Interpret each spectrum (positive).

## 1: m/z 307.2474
pk 89.0596 999 C4H9O2+ (piece *CCOCCO); pk 107.0701 65 C4H11O3+ (piece *OCCOCCO); pk 133.0856 356 C6H13O3+ (piece *CCOCCOCCO); pk 151.0962 62 C6H15O4+ (piece *OCCOCCOCCO); pk 177.1117 52 C8H17O4+ (piece *CCOCCOCCOCCO); pk 195.1223 292 C8H19O5+ (piece *OCCOCCOCCOCCO)
Call: Likely CCCCCCCCOCCOCCOCCOCCO (C16H34O5, [M+H]+). Class: Organooxygen compounds. Observed at 305 s.
Candidates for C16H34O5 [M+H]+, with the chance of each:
  CCCCCCCCOCCOCCOCCOCCO, p=0.80
  something else, p=0.20

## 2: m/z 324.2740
pk 81.0698 88 C6H9+; pk 89.0596 999 C4H9O2+; pk 93.0696 84 C7H9+; pk 107.0702 84 C4H11O3+; pk 107.0854 95 C8H11+; pk 133.0856 460 C6H13O3+; pk 151.0963 87 C6H15O4+; pk 195.1222 578 C8H19O5+; pk 278.2190 200; pk 307.2469 139 C16H35O5+ (loss of NH3)
Call: Tentatively CCCCCCCCOCCOCCOCCOCCO (C16H34O5, [M+NH4]+). Class: Organooxygen compounds. Observed at 306 s.
Candidates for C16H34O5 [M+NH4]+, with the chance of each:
  CCCCCCCCOCCOCCOCCOCCO, p=0.68
  something else, p=0.32

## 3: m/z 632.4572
pk 87.0439 85 C4H7O2+; pk 89.0596 999 C4H9O2+; pk 117.0906 40; pk 133.0856 467 C6H13O3+; pk 177.1117 109 C8H17O4+; pk 615.4280 33
Call: Tentatively CCCCCCCCOCCOCCOCCOCCOCCOCCOCCOCCOCCOCCOCCO (C30H62O12, [M+NH4]+). Class: Organooxygen compounds. Observed at 312 s.
Candidates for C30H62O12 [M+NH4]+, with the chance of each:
  CCCCCCCCOCCOCCOCCOCCOCCOCCOCCOCCOCCOCCOCCO, p=0.61
  something else, p=0.39

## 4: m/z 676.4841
pk 87.0439 120 C4H7O2+; pk 89.0596 999 C4H9O2+; pk 117.0907 57 C6H13O2+; pk 125.0958 43 C8H13O+; pk 133.0856 514 C6H13O3+; pk 177.1118 147 C8H17O4+; pk 189.1118 46 C9H17O4+; pk 227.1276 114 C12H19O4+; pk 659.4572 42 C32H67O13+ (loss of NH3); pk 676.4832 45 C32H70NO13+ (precursor)
Call: Tentatively CCCCCCCCOCCOCCOCCOCCOCCOCCOCCOCCOCCOCCOCCOCCO (C32H66O13, [M+NH4]+). Class: Organooxygen compounds. Observed at 312 s.
Candidates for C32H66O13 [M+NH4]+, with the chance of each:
  CCCCCCCCOCCOCCOCCOCCOCCOCCOCCOCCOCCOCCOCCOCCO, p=0.60
  something else, p=0.40

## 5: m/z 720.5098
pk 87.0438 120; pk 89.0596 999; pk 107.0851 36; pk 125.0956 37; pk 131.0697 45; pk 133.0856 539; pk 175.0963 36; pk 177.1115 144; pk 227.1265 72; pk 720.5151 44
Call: Fragments with one fitting formula: 133.0856 C6H13O3+, 89.0596 C4H9O2+, 87.0438 C4H7O2+. Often a marker: 133.0856 (polyethylene glycol unit), 89.0596 (polyethylene glycol unit); isomers are possible. No formula scored well. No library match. Observed at 313 s.

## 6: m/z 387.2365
pk 79.0542 128 C6H7+; pk 83.0855 189 C6H11+; pk 97.1010 738 C7H13+; pk 107.0854 211 C8H11+; pk 125.0958 999 C8H13O+; pk 153.0908 226 C9H13O2+; pk 171.1011 176 C9H15O3+; pk 189.1117 857 C9H17O4+; pk 369.2267 163 C20H33O6+ (loss of H2O); pk 387.2340 210 C20H35O7+ (precursor)
Call: Composition C20H35O7+; not identified further. A better scan would help confirm this. Observed at 315 s.

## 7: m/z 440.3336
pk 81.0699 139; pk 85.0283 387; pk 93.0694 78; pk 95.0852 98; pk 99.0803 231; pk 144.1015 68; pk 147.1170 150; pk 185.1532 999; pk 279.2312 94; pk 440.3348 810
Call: Fragments with one fitting formula: 147.1170 C11H15+, 144.1015 C7H14NO2+, 99.0803 C6H11O+, 95.0852 C7H11+, 93.0694 C7H9+, 85.0283 C4H5O2+, 81.0699 C6H9+. No formula scored well. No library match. Observed at 316 s.

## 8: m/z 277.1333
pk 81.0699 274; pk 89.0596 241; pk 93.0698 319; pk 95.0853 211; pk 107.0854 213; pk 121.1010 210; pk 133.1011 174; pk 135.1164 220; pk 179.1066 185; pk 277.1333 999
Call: Fragments with one fitting formula: 135.1164 C10H15+, 133.1011 C10H13+, 121.1010 C9H13+, 107.0854 C8H11+, 95.0853 C7H11+, 93.0698 C7H9+, 81.0699 C6H9+. No formula scored well. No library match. Observed at 329 s.

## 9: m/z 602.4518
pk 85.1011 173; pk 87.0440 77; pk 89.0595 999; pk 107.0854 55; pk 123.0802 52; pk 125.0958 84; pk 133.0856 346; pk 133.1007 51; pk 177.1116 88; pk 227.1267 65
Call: Fragments with one fitting formula: 133.1007 C10H13+, 133.0856 C6H13O3+, 125.0958 C8H13O+, 123.0802 C8H11O+, 107.0854 C8H11+, 89.0595 C4H9O2+, 87.0440 C4H7O2+, 85.1011 C6H13+. Often a marker: 133.0856 (polyethylene glycol unit), 89.0595 (polyethylene glycol unit); isomers are possible. No formula scored well. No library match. Observed at 333 s.

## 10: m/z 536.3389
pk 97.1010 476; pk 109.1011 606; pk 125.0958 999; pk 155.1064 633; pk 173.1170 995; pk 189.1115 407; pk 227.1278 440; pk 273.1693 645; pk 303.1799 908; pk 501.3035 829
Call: Mass differences fit H2O + NH3 to 501.3035. Fragments with one fitting formula: 173.1170 C9H17O3+, 155.1064 C9H15O2+, 125.0958 C8H13O+, 109.1011 C8H13+, 97.1010 C7H13+. No formula scored well. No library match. Observed at 336 s.

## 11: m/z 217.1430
pk 83.0855 270 C6H11+; pk 93.0696 282 C7H9+; pk 97.1010 999 C7H13+; pk 107.0852 513 C8H11+; pk 119.0855 294 C9H11+ (loss of C2H10O4); pk 125.0959 880 C8H13O+ (loss of C3H8O3); pk 133.1008 529 C10H13+ (loss of CH8O4); pk 147.1168 267; pk 161.1325 410; pk 217.1431 354 C11H21O4+ (precursor)
Call: Tentatively the lipid MG 8:0;O (C11H22O5, [M+H-H2O]+). Observed at 345 s.

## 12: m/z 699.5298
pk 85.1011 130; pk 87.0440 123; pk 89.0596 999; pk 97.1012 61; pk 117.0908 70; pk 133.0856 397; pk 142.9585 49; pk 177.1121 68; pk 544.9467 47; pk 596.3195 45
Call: Fragments with one fitting formula: 133.0856 C6H13O3+, 117.0908 C6H13O2+, 97.1012 C7H13+, 89.0596 C4H9O2+, 87.0440 C4H7O2+, 85.1011 C6H13+. Often a marker: 133.0856 (polyethylene glycol unit), 89.0596 (polyethylene glycol unit); isomers are possible. No formula scored well. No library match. Observed at 429 s.

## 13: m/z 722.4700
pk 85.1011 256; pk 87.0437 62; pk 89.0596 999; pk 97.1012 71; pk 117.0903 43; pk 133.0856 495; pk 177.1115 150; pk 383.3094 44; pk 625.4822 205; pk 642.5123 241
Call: Mass differences fit SO3 to 642.5123. Fragments with one fitting formula: 133.0856 C6H13O3+, 97.1012 C7H13+, 89.0596 C4H9O2+, 87.0437 C4H7O2+, 85.1011 C6H13+. Often a marker: 133.0856 (polyethylene glycol unit), 89.0596 (polyethylene glycol unit); isomers are possible. No formula scored well. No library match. Observed at 448 s.

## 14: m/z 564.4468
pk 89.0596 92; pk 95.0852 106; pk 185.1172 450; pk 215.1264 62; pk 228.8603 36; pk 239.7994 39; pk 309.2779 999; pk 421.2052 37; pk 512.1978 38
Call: Ranked ion formulas (unconfirmed): C30H62NO8+, score 0.81. Under C30H62NO8+: fragment formulas: 309.2779 C20H37O2+, 215.1264 C11H19O4+, 185.1172 C10H17O3+, 95.0852 C7H11+. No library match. Observed at 461 s.

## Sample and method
Species named by the depositors: Homo sapiens
MS platform: Q Exactive
Study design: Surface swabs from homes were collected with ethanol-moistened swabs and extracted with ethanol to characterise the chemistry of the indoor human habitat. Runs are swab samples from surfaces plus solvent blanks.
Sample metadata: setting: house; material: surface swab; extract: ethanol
Data set: Homechem LCMS data
Tags: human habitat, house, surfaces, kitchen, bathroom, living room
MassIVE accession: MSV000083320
